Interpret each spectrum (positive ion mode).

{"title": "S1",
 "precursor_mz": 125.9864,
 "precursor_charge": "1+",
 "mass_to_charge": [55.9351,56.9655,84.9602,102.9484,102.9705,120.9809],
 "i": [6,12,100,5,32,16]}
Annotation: Probably not a sample metabolite as such: calcium adduct ion, CaC3H4NO2+. Eluted at 73 s.

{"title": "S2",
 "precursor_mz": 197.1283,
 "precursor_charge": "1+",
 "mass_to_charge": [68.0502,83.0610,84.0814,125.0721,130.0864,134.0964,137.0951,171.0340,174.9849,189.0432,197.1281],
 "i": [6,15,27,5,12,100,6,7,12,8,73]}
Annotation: Peaks explained: 134.0964 C9H12N+, 130.0864 C6H12NO2+, 125.0721 C6H9N2O+, 84.0814 C5H10N+, 83.0610 C4H7N2+, 68.0502 C4H6N+. [M+H]+ of C10H16N2O2; best candidate, uncertain: alpha-Amino-1H-pyrrole-1-hexanoic acid, NC(CCCCn1cccc1)C(=O)O. Eluted at 76 s.
Candidates for C10H16N2O2 [M+H]+, with the chance of each: 0.70 alpha-Amino-1H-pyrrole-1-hexanoic acid, NC(CCCCn1cccc1)C(=O)O | 0.30 none of these

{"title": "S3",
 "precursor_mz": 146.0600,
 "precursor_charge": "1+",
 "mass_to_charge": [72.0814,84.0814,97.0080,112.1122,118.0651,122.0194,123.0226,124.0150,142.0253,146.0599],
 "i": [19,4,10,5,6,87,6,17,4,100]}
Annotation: Ion formula C9H8NO+; adduct and structure open. Much of the strong signal is not assigned to this ion. Eluted at 78 s.

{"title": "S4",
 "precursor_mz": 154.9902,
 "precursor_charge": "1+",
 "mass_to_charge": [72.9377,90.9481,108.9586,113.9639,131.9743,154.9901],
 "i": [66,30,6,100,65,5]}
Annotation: Reads as inorganic or metal-containing ion. Eluted at 79 s.

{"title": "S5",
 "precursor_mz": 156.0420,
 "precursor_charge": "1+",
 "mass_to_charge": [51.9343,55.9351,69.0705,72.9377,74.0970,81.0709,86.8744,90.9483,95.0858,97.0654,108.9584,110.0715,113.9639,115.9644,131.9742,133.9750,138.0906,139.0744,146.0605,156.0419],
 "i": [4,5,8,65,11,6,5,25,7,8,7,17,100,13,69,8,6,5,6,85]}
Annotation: Tentative composition C8H7NNaO+. This ion alone may not settle the call. Much of the strong signal is not assigned to this ion. Eluted at 80 s.

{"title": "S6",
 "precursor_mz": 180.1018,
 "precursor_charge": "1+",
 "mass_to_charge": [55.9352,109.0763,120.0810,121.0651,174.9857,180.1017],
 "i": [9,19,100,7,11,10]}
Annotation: Losses from the precursor: C2H4O2 to 120.0810. Fragments: 121.0651 C8H9O+, 120.0810 C8H10N+. [M+H]+ of C10H13NO2; best candidate, uncertain: Methyl l-phenylalaninate, COC(=O)C(N)Cc1ccccc1. Eluted at 82 s.
Candidates for C10H13NO2 [M+H]+, with the chance of each: 0.59 Methyl l-phenylalaninate, COC(=O)C(N)Cc1ccccc1 | 0.41 none of these

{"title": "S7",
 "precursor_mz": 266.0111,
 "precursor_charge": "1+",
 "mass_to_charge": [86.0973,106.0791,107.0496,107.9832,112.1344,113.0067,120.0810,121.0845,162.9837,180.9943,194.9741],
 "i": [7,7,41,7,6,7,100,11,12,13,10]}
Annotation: By mass alone: 107.0496 C7H7O+. Formula: undetermined. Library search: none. Eluted at 84 s.

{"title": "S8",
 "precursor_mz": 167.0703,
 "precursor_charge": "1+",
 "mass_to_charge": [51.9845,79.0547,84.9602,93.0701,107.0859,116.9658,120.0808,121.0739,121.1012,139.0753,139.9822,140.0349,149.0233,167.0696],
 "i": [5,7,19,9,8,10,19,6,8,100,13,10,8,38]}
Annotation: Losses from the precursor: CO to 139.0753. Tentative formulas, best first: C9H11O3+ (score 0.72, explains 39%). Top candidate: [M+H]+ of C9H10O3. Under C9H11O3+: main product ions: 139.0753 C8H11O2+, 93.0701 C7H9+. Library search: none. Eluted at 84 s.

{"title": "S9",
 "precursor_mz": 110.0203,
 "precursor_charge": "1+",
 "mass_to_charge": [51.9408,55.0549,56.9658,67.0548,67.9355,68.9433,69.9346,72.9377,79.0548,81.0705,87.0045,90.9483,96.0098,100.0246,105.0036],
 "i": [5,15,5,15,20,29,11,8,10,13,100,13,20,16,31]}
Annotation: Probably not a sample metabolite as such: magnesium adduct ion, MgC2H4N3O+. This scan alone may not settle the call. Eluted at 96 s.

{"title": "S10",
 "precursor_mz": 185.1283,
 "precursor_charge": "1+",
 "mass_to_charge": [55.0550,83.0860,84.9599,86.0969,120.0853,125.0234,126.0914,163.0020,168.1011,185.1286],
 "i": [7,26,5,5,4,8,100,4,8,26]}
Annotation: Likely formula C9H16N2O2 ([M+H]+, ion C9H17N2O2+). Eluted at 97 s.

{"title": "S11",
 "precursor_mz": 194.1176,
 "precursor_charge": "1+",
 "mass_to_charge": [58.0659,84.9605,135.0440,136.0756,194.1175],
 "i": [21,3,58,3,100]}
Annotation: Losses from the precursor: C3H9N to 135.0440. Fragments: 136.0756 C8H10NO+, 135.0440 C8H7O2+, 58.0659 C3H8N+. [M]+ of C11H16NO2; best candidate, uncertain: (4-carboxyphenyl)methyl-trimethylazanium, C[N+](C)(C)Cc1ccc(C(=O)O)cc1. Eluted at 100 s.
Candidates for C11H16NO2 [M]+, with the chance of each: 0.57 (4-carboxyphenyl)methyl-trimethylazanium, C[N+](C)(C)Cc1ccc(C(=O)O)cc1 | 0.06 (3-carboxyphenyl)methyl-trimethylazanium, C[N+](C)(C)Cc1cccc(C(=O)O)c1 | 0.37 none of these

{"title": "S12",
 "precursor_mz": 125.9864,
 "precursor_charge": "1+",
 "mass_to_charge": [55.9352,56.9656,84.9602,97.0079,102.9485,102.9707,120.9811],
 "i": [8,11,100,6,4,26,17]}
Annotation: Probably not a sample metabolite as such: calcium adduct ion, CaC3H4NO2+. Eluted at 103 s.

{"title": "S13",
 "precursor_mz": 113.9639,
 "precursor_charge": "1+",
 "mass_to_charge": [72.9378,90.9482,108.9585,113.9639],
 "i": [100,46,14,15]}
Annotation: Probably not a sample metabolite as such: iron adduct ion, FeC2H4NO+. Eluted at 107 s.

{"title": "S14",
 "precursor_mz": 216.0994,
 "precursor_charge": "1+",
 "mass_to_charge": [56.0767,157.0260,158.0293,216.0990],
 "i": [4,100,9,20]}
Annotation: Losses from the precursor: C3H9N to 157.0260. Tentative composition C11H15NNaO2+. Eluted at 108 s.

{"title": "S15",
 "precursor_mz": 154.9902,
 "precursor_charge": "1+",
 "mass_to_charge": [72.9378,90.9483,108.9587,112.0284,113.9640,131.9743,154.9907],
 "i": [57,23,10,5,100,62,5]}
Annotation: Reads as inorganic or metal-containing ion. Eluted at 110 s.

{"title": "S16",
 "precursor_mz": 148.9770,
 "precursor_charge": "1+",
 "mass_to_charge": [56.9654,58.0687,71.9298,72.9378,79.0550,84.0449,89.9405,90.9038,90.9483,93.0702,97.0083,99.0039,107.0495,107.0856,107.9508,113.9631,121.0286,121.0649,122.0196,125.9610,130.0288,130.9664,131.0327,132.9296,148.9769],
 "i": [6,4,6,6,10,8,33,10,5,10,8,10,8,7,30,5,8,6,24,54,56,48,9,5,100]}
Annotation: Reads as inorganic or metal-containing ion. Eluted at 118 s.

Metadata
Organism or sample type: Rattus norvegicus
MS platform: Q Exactive
Latitude and longitude as deposited: 42.06 N, 87.67 W
Extract: methanol-water methanol-water (1:1)
Treatment: control diet
Material: feces
Strain: Sprague Dawley
Time: time point 2
Method: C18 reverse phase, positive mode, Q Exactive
Study: ONR Primary - Stool and Plasma
MassIVE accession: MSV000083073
